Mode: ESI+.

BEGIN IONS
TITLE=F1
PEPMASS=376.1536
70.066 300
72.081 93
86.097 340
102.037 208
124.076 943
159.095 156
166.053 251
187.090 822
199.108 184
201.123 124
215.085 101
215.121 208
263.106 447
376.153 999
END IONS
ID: Formula candidates: C15H26N3O6S+ 0.48. Low-mass fragments fit 124.076 C7H10NO+, 86.097 C5H12N+, 72.081 C4H10N+, 70.066 C4H8N+. Possible markers: 86.097 (leucine or isoleucine immonium), 70.066 (proline immonium). RT 0.7 min.

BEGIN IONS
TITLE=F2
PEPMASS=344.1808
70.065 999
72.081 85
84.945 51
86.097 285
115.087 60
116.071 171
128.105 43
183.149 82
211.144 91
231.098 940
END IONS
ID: [M+H]+ of C15H25N3O6; a weak lead is Ile-Pro-Asp, CCC(C)C(N)C(=O)N1CCCC1C(=O)NC(CC(=O)O)C(=O)O or something close to it. Confidence 0.53. RT 0.7 min.
Peak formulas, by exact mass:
  231.098 C9H15N2O5+
  211.144 C11H19N2O2+
  183.149 C10H19N2O+
  116.071 C5H10NO2+
  115.087 C5H11N2O+
  86.097 C5H12N+
  72.081 C4H10N+
  70.065 C4H8N+
Structure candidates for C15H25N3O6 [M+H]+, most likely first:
  Leu-Pro-Asp, CC(C)CC(N)C(=O)N1CCCC1C(=O)NC(CC(=O)O)C(=O)O (28%)
  Ile-Pro-Asp, CCC(C)C(N)C(=O)N1CCCC1C(=O)NC(CC(=O)O)C(=O)O (9%)
  not listed (63%)

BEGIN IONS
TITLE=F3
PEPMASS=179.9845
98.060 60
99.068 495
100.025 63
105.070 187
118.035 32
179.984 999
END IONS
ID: Unknown. RT 1.0 min.

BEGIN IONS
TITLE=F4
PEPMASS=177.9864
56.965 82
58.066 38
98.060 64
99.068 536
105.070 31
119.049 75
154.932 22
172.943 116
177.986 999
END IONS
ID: Not annotated. RT 1.0 min.

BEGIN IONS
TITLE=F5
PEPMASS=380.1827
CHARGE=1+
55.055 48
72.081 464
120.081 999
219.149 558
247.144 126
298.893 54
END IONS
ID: [M+H]+ of C18H25N3O6; a weak lead is Val-Phe-Asp, CC(C)C(N)C(=O)NC(Cc1ccccc1)C(=O)NC(CC(=O)O)C(=O)O or something close to it. Likely class: Polypeptides. Confidence 0.63. RT 1.1 min.
Peak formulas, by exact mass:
  247.144 C14H19N2O2+
  219.149 C13H19N2O+
  120.081 C8H10N+
  72.081 C4H10N+
  55.055 C4H7+
Structure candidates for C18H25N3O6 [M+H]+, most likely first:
  Val-Phe-Asp, CC(C)C(N)C(=O)NC(Cc1ccccc1)C(=O)NC(CC(=O)O)C(=O)O (63%)
  not listed (37%)

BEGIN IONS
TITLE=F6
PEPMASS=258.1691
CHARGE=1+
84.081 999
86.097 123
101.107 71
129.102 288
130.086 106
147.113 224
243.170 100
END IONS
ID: Low-mass fragments fit 130.086 C6H12NO2+, 101.107 C5H13N2+, 86.097 C5H12N+, 84.081 C5H10N+. Possible markers: 84.081 (lysine or pipecolate immonium). RT 1.3 min.

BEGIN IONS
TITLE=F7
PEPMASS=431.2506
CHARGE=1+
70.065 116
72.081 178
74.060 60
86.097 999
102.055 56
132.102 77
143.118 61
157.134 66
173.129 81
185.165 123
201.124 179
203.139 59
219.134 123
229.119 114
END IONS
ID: [M+H]+ of C19H34N4O7; a weak lead is CCC(C)C(N)C(=O)NC(C)C(=O)NC(C(=O)NC(CCC(=O)O)C(=O)O)C(C)C or something close to it. Confidence 0.51. RT 2.6 min.
Peak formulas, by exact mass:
  229.119 C10H17N2O4+
  219.134 C9H19N2O4+
  203.139 C9H19N2O3+
  201.124 C9H17N2O3+
  185.165 C10H21N2O+
  173.129 C8H17N2O2+
  157.134 C8H17N2O+
  143.118 C7H15N2O+
  132.102 C6H14NO2+
  102.055 C4H8NO2+
  86.097 C5H12N+
  74.060 C3H8NO+
  72.081 C4H10N+
  70.065 C4H8N+

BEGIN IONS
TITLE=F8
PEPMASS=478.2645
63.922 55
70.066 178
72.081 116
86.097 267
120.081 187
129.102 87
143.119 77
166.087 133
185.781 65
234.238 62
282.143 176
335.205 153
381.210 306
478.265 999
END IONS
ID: Ion C21H37N5NaO6+, likely [M+Na]+ of C21H37N5O6; structure open. This ion alone may not settle the call. Confidence 0.70. RT 2.8 min.
Peak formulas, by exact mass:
  478.265 C21H37N5NaO6+ precursor
  381.210 C16H30N4NaO5+
  335.205 C15H28N4NaO3+
  282.143 C11H21N3NaO4+
  166.087 C9H12NO2+
  143.119 C7H15N2O+
  129.102 C6H13N2O+
  120.081 C8H10N+
  86.097 C5H12N+
  72.081 C4H10N+
  70.066 C4H8N+

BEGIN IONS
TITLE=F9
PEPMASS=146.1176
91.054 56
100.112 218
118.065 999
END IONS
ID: Ion formula C7H16NO2+; adduct and structure open. May be an in-source fragment. Some main peaks are unassigned, so the spectrum may be mixed. RT 3.0 min.

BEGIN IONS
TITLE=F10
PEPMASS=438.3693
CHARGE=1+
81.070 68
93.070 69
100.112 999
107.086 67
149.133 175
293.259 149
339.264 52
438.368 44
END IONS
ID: Best ion formula, uncertain: C25H48N3O3+. Confidence 0.82. RT 3.2 min.
Peak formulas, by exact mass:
  438.368 C25H48N3O3+ precursor
  339.264 C19H35N2O3+
  293.259 C18H33N2O+
  149.133 C11H17+
  107.086 C8H11+
  100.112 C6H14N+
  93.070 C7H9+
  81.070 C6H9+

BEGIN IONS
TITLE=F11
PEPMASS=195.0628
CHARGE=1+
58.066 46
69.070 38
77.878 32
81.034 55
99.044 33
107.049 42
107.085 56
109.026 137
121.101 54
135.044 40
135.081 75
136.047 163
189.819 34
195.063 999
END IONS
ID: Ion formula C8H12NaO4+; adduct and structure open. A better scan would help confirm this. RT 3.2 min.

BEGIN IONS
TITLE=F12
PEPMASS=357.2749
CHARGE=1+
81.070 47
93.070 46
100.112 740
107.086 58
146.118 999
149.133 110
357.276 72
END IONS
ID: Formula candidates: C19H37N2O4+ 0.75. The first would be C19H36N2O4 as [M+H]+. If C19H37N2O4+: fragments: 149.133 C11H17+, 146.118 C7H16NO2+, 107.086 C8H11+, 100.112 C6H14N+, 93.070 C7H9+, 81.070 C6H9+. RT 3.5 min.

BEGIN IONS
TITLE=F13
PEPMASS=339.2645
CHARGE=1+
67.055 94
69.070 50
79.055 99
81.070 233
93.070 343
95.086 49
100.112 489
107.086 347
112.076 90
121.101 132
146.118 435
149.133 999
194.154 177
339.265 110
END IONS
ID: Best ion formula, uncertain: C19H35N2O3+. This ion alone may not settle the call. Confidence 0.64. RT 3.6 min.
Peak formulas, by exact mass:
  339.265 C19H35N2O3+ precursor
  194.154 C12H20NO+
  149.133 C11H17+
  146.118 C7H16NO2+
  121.101 C9H13+
  112.076 C6H10NO+
  107.086 C8H11+
  100.112 C6H14N+
  95.086 C7H11+
  93.070 C7H9+
  81.070 C6H9+
  79.055 C6H7+
  69.070 C5H9+
  67.055 C5H7+

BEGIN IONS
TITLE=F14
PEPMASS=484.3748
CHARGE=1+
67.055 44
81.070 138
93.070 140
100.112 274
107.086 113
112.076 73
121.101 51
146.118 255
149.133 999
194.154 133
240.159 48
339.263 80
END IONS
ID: Best ion formula, uncertain: C26H50N3O5+. Confidence 0.55. RT 3.6 min.
Peak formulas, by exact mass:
  339.263 C19H35N2O3+
  240.159 C13H22NO3+
  194.154 C12H20NO+
  149.133 C11H17+
  146.118 C7H16NO2+
  121.101 C9H13+
  112.076 C6H10NO+
  107.086 C8H11+
  100.112 C6H14N+
  93.070 C7H9+
  81.070 C6H9+
  67.055 C5H7+

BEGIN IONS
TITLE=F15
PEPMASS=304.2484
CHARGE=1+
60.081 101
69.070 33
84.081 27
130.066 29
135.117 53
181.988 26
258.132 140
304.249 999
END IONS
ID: Ion C16H34NO4+, likely [M+H]+ of C16H33NO4; structure open. A better scan would help confirm this. Confidence 0.83. RT 3.6 min.
Peak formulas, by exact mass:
  304.249 C16H34NO4+ precursor
  135.117 C10H15+
  84.081 C5H10N+
  69.070 C5H9+
  60.081 C3H10N+

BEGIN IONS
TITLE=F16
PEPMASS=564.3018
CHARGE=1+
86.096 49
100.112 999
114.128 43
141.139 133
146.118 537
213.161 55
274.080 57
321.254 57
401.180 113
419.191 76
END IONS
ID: Low-mass fragments fit 146.118 C7H16NO2+, 141.139 C8H17N2+, 100.112 C6H14N+. RT 3.7 min.

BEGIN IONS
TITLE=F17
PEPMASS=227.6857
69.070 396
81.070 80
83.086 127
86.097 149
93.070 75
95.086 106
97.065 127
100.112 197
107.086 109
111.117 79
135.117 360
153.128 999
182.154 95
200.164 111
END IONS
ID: No confident match or formula. RT 4.0 min.

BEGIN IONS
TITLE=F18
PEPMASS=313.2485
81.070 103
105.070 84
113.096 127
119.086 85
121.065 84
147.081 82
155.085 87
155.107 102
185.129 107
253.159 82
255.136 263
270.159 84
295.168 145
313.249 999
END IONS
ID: Best ion formula, uncertain: C17H33N2O3+. A better scan would help confirm this. Confidence 0.71. RT 4.2 min.
Peak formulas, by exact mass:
  313.249 C17H33N2O3+ precursor
  185.129 C9H17N2O2+
  155.107 C9H15O2+
  155.085 C12H11+
  147.081 C10H11O+
  121.065 C8H9O+
  119.086 C9H11+
  113.096 C7H13O+
  105.070 C8H9+
  81.070 C6H9+

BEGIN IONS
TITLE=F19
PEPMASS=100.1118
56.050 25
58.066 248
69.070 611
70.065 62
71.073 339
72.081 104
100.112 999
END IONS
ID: Ion C6H14N+, likely [M+H]+ of C6H13N; structure open. Confidence 0.78. RT 4.2 min.
Peak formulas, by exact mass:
  100.112 C6H14N+ precursor
  72.081 C4H10N+
  70.065 C4H8N+
  69.070 C5H9+
  58.066 C3H8N+
  56.050 C3H6N+

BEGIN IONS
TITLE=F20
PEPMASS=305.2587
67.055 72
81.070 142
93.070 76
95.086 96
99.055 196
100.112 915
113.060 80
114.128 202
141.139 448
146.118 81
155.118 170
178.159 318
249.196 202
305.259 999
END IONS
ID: Best ion formula, uncertain: C19H33N2O+. Confidence 0.57. RT 4.2 min.
Peak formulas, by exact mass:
  305.259 C19H33N2O+ precursor
  249.196 C15H25N2O+
  178.159 C12H20N+
  155.118 C8H15N2O+
  141.139 C8H17N2+
  114.128 C7H16N+
  100.112 C6H14N+
  99.055 C4H7N2O+
  95.086 C7H11+
  93.070 C7H9+
  81.070 C6H9+
  67.055 C5H7+

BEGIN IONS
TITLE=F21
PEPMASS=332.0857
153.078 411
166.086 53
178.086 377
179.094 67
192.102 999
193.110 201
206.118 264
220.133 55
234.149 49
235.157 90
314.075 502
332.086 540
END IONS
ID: Ion C14H23BrNO3+, likely [M+H]+ of C14H22BrNO3; structure open. Confidence 0.74. RT 4.3 min.
Peak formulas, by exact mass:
  332.086 C14H23BrNO3+ precursor
  314.075 C14H21BrNO2+
  234.149 C14H20NO2+
  220.133 C13H18NO2+
  206.118 C12H16NO2+
  193.110 C11H15NO2+•
  192.102 C11H14NO2+
  178.086 C10H12NO2+
  166.086 C9H12NO2+
  153.078 C8H11NO2+•

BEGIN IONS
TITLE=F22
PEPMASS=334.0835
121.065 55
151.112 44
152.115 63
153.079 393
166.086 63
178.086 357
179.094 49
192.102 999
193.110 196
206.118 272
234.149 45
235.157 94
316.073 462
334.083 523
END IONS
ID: Formula candidates: C17H17ClNO4+ 0.35; C13H17N3NaO4S+ 0.12. Mass differences fit H2O to 316.073. Low-mass fragments fit 121.065 C8H9O+. RT 4.3 min.

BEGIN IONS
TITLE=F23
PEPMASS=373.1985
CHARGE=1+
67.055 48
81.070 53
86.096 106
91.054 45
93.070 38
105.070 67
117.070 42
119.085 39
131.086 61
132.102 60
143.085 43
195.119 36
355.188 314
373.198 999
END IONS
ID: Mass differences fit H2O to 355.188. Low-mass fragments fit 143.085 C11H11+, 132.102 C6H14NO2+, 131.086 C10H11+, 117.070 C9H9+, 105.070 C8H9+, 93.070 C7H9+, 91.054 C7H7+, 86.096 C5H12N+, 81.070 C6H9+, 67.055 C5H7+. Possible markers: 86.096 (leucine or isoleucine immonium). RT 4.3 min.

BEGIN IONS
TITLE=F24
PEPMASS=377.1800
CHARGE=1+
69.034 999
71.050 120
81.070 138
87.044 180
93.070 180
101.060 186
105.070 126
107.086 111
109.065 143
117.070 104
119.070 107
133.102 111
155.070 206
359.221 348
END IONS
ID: Ion C17H29O9+, likely [M+H]+ of C17H28O9; structure open. Likely class: Carboxylic acids and derivatives. A better scan would help confirm this. Confidence 0.86. RT 4.4 min.
Peak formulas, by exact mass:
  155.070 C8H11O3+
  133.102 C10H13+
  119.070 C5H11O3+
  117.070 C9H9+
  109.065 C7H9O+
  107.086 C8H11+
  105.070 C8H9+
  101.060 C5H9O2+
  93.070 C7H9+
  87.044 C4H7O2+
  81.070 C6H9+
  71.050 C4H7O+
  69.034 C4H5O+
Structure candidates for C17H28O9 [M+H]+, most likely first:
  COC(=O)CC(C)OC(=O)CC(C)OC(=O)CC(C)OC(=O)CC(C)O (in silico) (12%)
  COC(C)CC(=O)OC(C)CC(=O)OC(C)CC(=O)OC(C)CC(=O)O (in silico) (3%)
  not listed (85%)

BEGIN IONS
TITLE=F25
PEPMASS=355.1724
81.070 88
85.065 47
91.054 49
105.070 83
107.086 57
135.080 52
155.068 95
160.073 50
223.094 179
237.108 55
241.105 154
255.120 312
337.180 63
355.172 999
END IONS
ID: Best ion formula, uncertain: C16H28NaO7+. Confidence 0.53. RT 4.5 min.
Peak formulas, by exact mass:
  355.172 C16H28NaO7+ precursor
  255.120 C11H20NaO5+
  241.105 C10H18NaO5+
  223.094 C10H16NaO4+
  155.068 C6H12NaO3+
  135.080 C9H11O+
  107.086 C8H11+
  105.070 C8H9+
  91.054 C7H7+
  85.065 C5H9O+
  81.070 C6H9+

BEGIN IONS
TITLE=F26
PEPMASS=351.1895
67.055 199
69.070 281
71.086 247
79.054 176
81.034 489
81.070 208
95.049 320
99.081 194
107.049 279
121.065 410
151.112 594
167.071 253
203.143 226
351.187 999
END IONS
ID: Low-mass fragments fit 167.071 C9H11O3+, 151.112 C10H15O+, 121.065 C8H9O+, 107.049 C7H7O+, 99.081 C6H11O+, 95.049 C6H7O+, 81.070 C6H9+, 81.034 C5H5O+, 79.054 C6H7+, 71.086 C5H11+, 69.070 C5H9+, 67.055 C5H7+. RT 4.5 min.

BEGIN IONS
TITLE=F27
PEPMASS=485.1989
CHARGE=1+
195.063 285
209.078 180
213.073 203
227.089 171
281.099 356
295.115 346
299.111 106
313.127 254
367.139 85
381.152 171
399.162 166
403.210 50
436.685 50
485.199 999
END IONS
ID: Unassigned. RT 4.6 min.

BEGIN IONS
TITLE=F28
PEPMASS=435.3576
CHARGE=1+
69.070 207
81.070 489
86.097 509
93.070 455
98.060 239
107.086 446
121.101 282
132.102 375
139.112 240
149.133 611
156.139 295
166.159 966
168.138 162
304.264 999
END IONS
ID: Formula candidates: C26H47N2O3+ 0.61. The first would be C26H46N2O3 as [M+H]+. If C26H47N2O3+: assigned ions: 304.264 C20H34NO+, 168.138 C10H18NO+, 166.159 C11H20N+, 156.139 C9H18NO+, 149.133 C11H17+, 139.112 C9H15O+, 132.102 C6H14NO2+, 121.101 C9H13+, 107.086 C8H11+, 98.060 C5H8NO+, 93.070 C7H9+, 86.097 C5H12N+, 81.070 C6H9+, 69.070 C5H9+. RT 4.7 min.

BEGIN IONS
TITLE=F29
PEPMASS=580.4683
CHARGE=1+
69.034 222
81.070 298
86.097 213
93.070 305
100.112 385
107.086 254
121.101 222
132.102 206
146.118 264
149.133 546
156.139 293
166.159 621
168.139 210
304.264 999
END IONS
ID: Formula candidates: C33H62N3O5+ 0.59. If C33H62N3O5+: assigned ions: 304.264 C20H34NO+, 168.139 C10H18NO+, 166.159 C11H20N+, 156.139 C9H18NO+, 149.133 C11H17+, 146.118 C7H16NO2+, 132.102 C6H14NO2+, 121.101 C9H13+, 107.086 C8H11+, 100.112 C6H14N+, 93.070 C7H9+, 86.097 C5H12N+, 81.070 C6H9+, 69.034 C4H5O+. RT 4.7 min.

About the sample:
Source given for the study: environmental samples
Acquired on: Q Exactive
Study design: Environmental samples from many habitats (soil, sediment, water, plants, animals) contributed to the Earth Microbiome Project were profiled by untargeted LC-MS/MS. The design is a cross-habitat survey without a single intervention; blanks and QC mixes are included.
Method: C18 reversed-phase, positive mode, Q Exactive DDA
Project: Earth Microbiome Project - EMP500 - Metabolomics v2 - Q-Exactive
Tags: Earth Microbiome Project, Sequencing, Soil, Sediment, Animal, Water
